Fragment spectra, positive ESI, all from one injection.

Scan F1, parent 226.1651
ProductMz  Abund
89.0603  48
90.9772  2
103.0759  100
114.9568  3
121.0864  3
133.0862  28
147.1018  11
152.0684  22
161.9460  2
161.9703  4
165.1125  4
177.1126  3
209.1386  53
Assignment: Precursor loses NH3 to 209.1386. [M+NH4]+ of C9H20O5, probably COCCOCCOCCOCCO. Class: Organooxygen compounds. Retention 2.6 min.
Candidates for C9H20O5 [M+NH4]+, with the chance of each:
- COCCOCCOCCOCCO, p=80%
- none of these, p=20%

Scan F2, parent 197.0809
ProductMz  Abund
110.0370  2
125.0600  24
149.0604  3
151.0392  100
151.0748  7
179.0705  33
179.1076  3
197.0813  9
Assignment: Precursor loses H2O to 179.0705, C2H6O to 151.0392. [M+H]+ of C10H12O4; best candidate, uncertain: beta-Hydroxypropiovanillone, COc1cc(C(=O)CCO)ccc1O. Class: Organooxygen compounds. Retention 3.0 min.
Candidates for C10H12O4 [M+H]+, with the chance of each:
- beta-Hydroxypropiovanillone, COc1cc(C(=O)CCO)ccc1O, p=59%
- 3-hydroxy-1-(3-hydroxy-4-methoxyphenyl)propan-1-one, COc1ccc(C(=O)CCO)cc1O, p=3%
- none of these, p=38%

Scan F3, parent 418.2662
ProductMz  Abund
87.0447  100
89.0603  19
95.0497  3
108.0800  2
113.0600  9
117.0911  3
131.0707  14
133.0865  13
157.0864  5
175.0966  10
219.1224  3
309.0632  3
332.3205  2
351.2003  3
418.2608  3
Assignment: [M+NH4]+ of C17H36O10; a weak lead is COC(O)COCCOCCOCCOCCOCCOCCOCCO or something close to it. Retention 3.0 min.
Candidates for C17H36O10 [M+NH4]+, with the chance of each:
- COC(O)COCCOCCOCCOCCOCCOCCOCCO, p=17%
- none of these, p=83%

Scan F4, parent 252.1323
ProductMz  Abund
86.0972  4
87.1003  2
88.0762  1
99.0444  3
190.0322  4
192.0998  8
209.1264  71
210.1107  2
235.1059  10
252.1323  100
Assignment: Precursor loses NH3 to 235.1059, HNCO to 209.1264. Tentative composition C10H19N3NaO3+. Retention 3.1 min.

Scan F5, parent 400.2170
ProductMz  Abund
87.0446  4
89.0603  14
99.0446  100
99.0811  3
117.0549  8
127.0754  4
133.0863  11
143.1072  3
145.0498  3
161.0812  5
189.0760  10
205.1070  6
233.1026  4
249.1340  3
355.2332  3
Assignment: C16H34NO10+; most likely C16H30O10 as [M+NH4]+. No structure assigned. Retention 3.3 min.
Candidates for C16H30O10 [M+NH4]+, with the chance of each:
- O=C(O)CCOCCOCCOCCOCCOCCOCCC(=O)O, p=14%
- none of these, p=86%

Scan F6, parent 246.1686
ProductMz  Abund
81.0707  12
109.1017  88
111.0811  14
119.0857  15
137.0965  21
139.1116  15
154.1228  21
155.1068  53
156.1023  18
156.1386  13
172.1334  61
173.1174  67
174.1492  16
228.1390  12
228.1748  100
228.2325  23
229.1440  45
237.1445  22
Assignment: Precursor loses C3H9NO2 to 155.1068. Tentative composition C10H25NNaO4+. This ion alone may not settle the call. Retention 3.4 min.

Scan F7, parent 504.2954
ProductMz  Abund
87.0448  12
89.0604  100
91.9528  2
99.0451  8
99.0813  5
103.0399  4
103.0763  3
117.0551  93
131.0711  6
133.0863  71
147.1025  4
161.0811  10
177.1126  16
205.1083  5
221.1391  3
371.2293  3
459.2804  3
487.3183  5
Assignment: By mass alone: 133.0863 C6H13O3+, 131.0711 C6H11O3+, 117.0551 C5H9O3+, 99.0813 C6H11O+, 99.0451 C5H7O2+, 89.0604 C4H9O2+, 87.0448 C4H7O2+. Possible markers: 133.0863 (polyethylene glycol unit), 89.0604 (polyethylene glycol unit). Tentative formulas, best first: C28H42NO7+ (89% of fragment height). The first would be C28H38O7 as [M+NH4]+. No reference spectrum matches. Retention 3.4 min.

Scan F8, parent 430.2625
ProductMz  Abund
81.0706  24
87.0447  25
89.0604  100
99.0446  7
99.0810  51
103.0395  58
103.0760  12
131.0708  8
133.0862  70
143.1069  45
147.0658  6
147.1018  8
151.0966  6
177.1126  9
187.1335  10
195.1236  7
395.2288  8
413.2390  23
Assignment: By mass alone: 131.0708 C6H11O3+, 103.0760 C5H11O2+, 103.0395 C4H7O3+, 99.0810 C6H11O+, 99.0446 C5H7O2+, 89.0604 C4H9O2+, 87.0447 C4H7O2+, 81.0706 C6H9+. Possible markers: 89.0604 (polyethylene glycol unit). Tentative formulas, best first: C22H40NO5S+ (97% of fragment height). The first would be C22H36O5S as [M+NH4]+. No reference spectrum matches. Retention 3.4 min.

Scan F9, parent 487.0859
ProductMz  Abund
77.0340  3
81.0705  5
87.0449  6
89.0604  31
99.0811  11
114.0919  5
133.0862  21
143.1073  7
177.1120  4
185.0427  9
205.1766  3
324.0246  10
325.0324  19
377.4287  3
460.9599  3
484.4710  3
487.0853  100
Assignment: Likely Hyperoside, O=c1c(OC2OC(CO)C(O)C(O)C2O)c(-c2ccc(O)c(O)c2)oc2cc(O)cc(O)c12 or a close isomer (C21H20O12, [M+Na]+). Class: Flavonoids. Retention 3.4 min.
Candidates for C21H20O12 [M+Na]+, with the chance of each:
- Hyperoside, O=c1c(OC2OC(CO)C(O)C(O)C2O)c(-c2ccc(O)c(O)c2)oc2cc(O)cc(O)c12, p=31%
- none of these, p=69%

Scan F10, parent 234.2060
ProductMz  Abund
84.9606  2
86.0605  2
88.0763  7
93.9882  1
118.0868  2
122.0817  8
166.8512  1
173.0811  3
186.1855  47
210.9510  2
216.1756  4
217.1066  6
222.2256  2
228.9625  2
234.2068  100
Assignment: [M+H]+ of C12H27NO3; best candidate, uncertain: N,N-bis(2-hydroxyethyl)octan-1-amine oxide, CCCCCCCC[N+]([O-])(CCO)CCO. Retention 3.4 min.
Candidates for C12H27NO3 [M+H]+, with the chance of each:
- N,N-bis(2-hydroxyethyl)octan-1-amine oxide, CCCCCCCC[N+]([O-])(CCO)CCO, p=51%
- CCCCC(CC)C[N+]([O-])(CCO)CCO (in silico), p=4%
- none of these, p=45%

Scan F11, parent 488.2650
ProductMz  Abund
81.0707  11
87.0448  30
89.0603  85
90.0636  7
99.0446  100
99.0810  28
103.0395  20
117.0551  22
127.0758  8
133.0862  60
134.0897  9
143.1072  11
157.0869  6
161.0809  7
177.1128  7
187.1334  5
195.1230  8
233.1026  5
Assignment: By mass alone: 143.1072 C8H15O2+, 117.0551 C5H9O3+, 103.0395 C4H7O3+, 99.0810 C6H11O+, 99.0446 C5H7O2+, 89.0603 C4H9O2+, 87.0448 C4H7O2+, 81.0707 C6H9+. Possible markers: 89.0603 (polyethylene glycol unit). Tentative formulas, best first: C27H38NO7+ (93% of fragment height). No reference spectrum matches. Retention 3.5 min.

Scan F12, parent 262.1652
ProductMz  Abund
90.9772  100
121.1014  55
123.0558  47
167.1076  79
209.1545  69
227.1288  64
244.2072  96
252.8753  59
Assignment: Precursor loses H2O + NH3 to 227.1288. Tentative composition C12H24NO5+. This ion alone may not settle the call. Retention 3.5 min.

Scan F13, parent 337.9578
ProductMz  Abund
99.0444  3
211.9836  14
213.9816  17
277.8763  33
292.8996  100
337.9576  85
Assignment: Reads as inorganic or metal-containing ion. Retention 3.5 min.

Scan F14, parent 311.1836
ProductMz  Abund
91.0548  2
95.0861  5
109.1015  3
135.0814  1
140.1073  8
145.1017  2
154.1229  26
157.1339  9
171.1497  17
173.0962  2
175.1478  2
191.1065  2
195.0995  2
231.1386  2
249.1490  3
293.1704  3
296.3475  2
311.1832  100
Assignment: Ion formula C15H28NaO5+; adduct and structure open. This ion alone may not settle the call. Retention 3.6 min.

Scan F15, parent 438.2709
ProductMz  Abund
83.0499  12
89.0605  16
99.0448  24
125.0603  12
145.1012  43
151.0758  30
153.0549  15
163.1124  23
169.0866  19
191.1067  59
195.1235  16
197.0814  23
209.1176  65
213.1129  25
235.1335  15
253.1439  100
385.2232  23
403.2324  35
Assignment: By mass alone: 163.1124 C11H15O+, 145.1012 C11H13+, 125.0603 C7H9O2+, 99.0448 C5H7O2+, 89.0605 C4H9O2+, 83.0499 C5H7O+. Possible markers: 89.0605 (polyethylene glycol unit). No formula scored well. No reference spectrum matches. Retention 3.6 min.

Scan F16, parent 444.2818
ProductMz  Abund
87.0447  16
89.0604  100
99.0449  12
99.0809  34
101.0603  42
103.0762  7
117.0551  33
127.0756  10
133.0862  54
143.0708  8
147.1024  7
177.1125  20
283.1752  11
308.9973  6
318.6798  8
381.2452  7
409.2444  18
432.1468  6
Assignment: C19H42NO10+; most likely C19H38O10 as [M+NH4]+. No structure assigned. Retention 3.6 min.

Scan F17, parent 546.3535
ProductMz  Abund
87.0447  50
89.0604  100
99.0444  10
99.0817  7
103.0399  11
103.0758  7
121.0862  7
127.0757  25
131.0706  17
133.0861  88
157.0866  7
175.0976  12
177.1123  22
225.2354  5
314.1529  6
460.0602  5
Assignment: By mass alone: 157.0866 C8H13O3+, 131.0706 C6H11O3+, 127.0757 C7H11O2+, 103.0758 C5H11O2+, 103.0399 C4H7O3+, 99.0444 C5H7O2+, 89.0604 C4H9O2+, 87.0447 C4H7O2+. Possible markers: 89.0604 (polyethylene glycol unit). Tentative formulas, best first: C26H54NNaO7P+ (86% of fragment height). The first would be C26H54NO7P as [M+Na]+. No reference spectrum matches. Retention 3.7 min.

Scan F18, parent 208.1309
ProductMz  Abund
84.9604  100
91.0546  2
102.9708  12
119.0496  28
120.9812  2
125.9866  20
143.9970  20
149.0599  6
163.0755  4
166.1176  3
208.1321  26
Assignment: Ion formula C10H19NNaO2+; adduct and structure open. This ion alone may not settle the call. Some main peaks are unassigned, so the spectrum may be mixed. Retention 3.7 min.

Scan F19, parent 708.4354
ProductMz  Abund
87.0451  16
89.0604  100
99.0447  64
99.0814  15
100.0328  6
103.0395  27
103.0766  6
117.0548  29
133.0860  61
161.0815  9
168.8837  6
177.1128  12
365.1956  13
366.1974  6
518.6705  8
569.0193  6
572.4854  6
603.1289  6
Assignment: C31H66NO16+; most likely C31H62O16 as [M+NH4]+. No structure assigned. Retention 3.8 min.

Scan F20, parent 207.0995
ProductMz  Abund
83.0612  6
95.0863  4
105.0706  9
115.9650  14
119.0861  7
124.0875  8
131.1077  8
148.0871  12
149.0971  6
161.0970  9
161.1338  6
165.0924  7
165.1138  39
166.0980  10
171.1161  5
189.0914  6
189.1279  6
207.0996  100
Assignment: By mass alone: 166.0980 C8H12N3O+, 148.0871 C8H10N3+, 131.1077 C7H15O2+, 124.0875 C6H10N3+, 95.0863 C7H11+, 83.0612 C4H7N2+. No formula scored well. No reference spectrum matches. Retention 3.8 min.

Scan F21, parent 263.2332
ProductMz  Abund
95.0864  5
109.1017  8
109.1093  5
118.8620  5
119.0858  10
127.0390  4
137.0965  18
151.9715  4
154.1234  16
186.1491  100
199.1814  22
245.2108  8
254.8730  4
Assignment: Tentative formulas, best first: C13H31N2O3+ (65% of fragment height). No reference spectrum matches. Retention 3.9 min.

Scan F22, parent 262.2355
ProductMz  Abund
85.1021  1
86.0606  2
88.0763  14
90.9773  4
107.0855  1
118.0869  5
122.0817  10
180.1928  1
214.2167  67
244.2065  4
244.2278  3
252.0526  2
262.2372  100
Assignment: No formula scored well. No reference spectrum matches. Retention 3.9 min.

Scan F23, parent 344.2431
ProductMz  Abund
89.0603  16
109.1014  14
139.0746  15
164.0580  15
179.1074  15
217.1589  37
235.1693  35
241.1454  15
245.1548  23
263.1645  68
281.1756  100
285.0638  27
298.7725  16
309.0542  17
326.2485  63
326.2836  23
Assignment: Tentative composition C18H34NO5+. Retention 4.1 min.

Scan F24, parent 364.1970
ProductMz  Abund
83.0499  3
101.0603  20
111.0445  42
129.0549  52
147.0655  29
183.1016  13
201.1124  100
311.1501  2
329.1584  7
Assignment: [M+NH4]+ of C16H26O8; best candidate, uncertain: 6-[4-(5-carboxypentanoyloxy)butoxy]-6-oxohexanoic acid, O=C(O)CCCCC(=O)OCCCCOC(=O)CCCCC(=O)O. Class: Carboxylic acids and derivatives. Retention 4.1 min.
Candidates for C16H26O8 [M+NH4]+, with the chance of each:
- 6-[4-(5-carboxypentanoyloxy)butoxy]-6-oxohexanoic acid, O=C(O)CCCCC(=O)OCCCCOC(=O)CCCCC(=O)O, p=63%
- 6-[3-(5-carboxypentanoyloxy)butoxy]-6-oxohexanoic acid, CC(CCOC(=O)CCCCC(=O)O)OC(=O)CCCCC(=O)O, p=15%
- none of these, p=22%

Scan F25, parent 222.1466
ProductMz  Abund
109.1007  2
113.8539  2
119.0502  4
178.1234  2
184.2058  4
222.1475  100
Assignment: Ion formula C11H21NNaO2+; adduct and structure open. This ion alone may not settle the call. Retention 4.1 min.

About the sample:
MS platform: Q Exactive
Run type: blank
Method: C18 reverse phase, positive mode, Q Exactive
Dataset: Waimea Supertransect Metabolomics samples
